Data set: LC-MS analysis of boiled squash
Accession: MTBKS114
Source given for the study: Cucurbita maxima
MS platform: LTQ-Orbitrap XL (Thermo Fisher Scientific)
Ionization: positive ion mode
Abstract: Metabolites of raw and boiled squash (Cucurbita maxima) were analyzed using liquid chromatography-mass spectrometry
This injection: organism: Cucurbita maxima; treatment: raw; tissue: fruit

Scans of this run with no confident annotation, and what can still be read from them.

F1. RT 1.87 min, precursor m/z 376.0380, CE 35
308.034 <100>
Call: Likely Prochloraz, CCCN(CCOc1c(Cl)cc(Cl)cc1Cl)C(=O)n1ccnc1 or a close isomer (C15H16Cl3N3O2, [M+H]+). This scan alone may not settle the call.
Possible structures for C15H16Cl3N3O2 [M+H]+ (probability): Prochloraz, CCCN(CCOc1c(Cl)cc(Cl)cc1Cl)C(=O)n1ccnc1, p=0.16; other, p=0.84

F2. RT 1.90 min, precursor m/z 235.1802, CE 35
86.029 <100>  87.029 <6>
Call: Ion formula probably C14H23N2O+. Much of the strong signal is not assigned to this ion.

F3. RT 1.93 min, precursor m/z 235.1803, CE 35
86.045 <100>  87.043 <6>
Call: Ion formula probably C14H23N2O+. Much of the strong signal is not assigned to this ion.

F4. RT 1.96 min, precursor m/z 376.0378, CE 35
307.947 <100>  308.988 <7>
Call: Ion formula probably C15H17Cl3N3O2+. This scan alone may not settle the call. Much of the strong signal is not assigned to this ion.

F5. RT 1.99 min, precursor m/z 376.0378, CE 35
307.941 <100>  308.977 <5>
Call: Ion formula probably C15H17Cl3N3O2+. This scan alone may not settle the call. Much of the strong signal is not assigned to this ion.

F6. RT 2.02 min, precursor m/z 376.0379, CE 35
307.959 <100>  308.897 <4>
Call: Ion formula probably C15H17Cl3N3O2+. This scan alone may not settle the call. Much of the strong signal is not assigned to this ion.

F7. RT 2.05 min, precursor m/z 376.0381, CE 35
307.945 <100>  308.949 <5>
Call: Ion formula probably C15H17Cl3N3O2+. This scan alone may not settle the call. Much of the strong signal is not assigned to this ion.

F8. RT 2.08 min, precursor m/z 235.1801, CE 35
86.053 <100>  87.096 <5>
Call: Ion formula probably C14H23N2O+. Much of the strong signal is not assigned to this ion.

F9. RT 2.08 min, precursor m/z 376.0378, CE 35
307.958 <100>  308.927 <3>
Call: Ion formula probably C15H17Cl3N3O2+. This scan alone may not settle the call. Much of the strong signal is not assigned to this ion.

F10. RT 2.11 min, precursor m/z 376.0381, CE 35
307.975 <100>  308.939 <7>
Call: Tentatively Prochloraz, CCCN(CCOc1c(Cl)cc(Cl)cc1Cl)C(=O)n1ccnc1 (C15H16Cl3N3O2, [M+H]+). This scan alone may not settle the call.
Possible structures for C15H16Cl3N3O2 [M+H]+ (probability): Prochloraz, CCCN(CCOc1c(Cl)cc(Cl)cc1Cl)C(=O)n1ccnc1, p=0.69; other, p=0.31
Peaks: 307.975 C10H9Cl3N3O2+ (C5H8 lost)

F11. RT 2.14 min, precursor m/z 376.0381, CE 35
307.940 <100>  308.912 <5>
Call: Ion formula probably C15H17Cl3N3O2+. This scan alone may not settle the call. Much of the strong signal is not assigned to this ion.

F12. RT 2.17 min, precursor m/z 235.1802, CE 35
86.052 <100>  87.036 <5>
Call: Ion formula probably C14H23N2O+. Much of the strong signal is not assigned to this ion.

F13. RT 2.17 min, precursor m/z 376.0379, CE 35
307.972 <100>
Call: Ion formula probably C15H17Cl3N3O2+. This scan alone may not settle the call. Much of the strong signal is not assigned to this ion.

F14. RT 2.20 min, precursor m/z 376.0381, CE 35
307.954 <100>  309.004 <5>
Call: Ion formula probably C15H17Cl3N3O2+. This scan alone may not settle the call. Much of the strong signal is not assigned to this ion.

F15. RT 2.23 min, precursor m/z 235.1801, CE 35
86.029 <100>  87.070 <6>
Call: Ion formula probably C14H23N2O+. Much of the strong signal is not assigned to this ion.

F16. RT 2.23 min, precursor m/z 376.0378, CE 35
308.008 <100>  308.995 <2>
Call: Ion formula probably C15H17Cl3N3O2+. This scan alone may not settle the call. Much of the strong signal is not assigned to this ion.

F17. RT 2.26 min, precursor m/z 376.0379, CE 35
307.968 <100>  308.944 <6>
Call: Tentatively Prochloraz, CCCN(CCOc1c(Cl)cc(Cl)cc1Cl)C(=O)n1ccnc1 (C15H16Cl3N3O2, [M+H]+). This scan alone may not settle the call.
Possible structures for C15H16Cl3N3O2 [M+H]+ (probability): Prochloraz, CCCN(CCOc1c(Cl)cc(Cl)cc1Cl)C(=O)n1ccnc1, p=0.69; other, p=0.31

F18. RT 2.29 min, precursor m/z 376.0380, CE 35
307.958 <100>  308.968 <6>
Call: Ion formula probably C15H17Cl3N3O2+. Much of the strong signal is not assigned to this ion.

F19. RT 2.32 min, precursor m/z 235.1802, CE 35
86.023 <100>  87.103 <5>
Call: Ion formula probably C14H23N2O+. Much of the strong signal is not assigned to this ion.
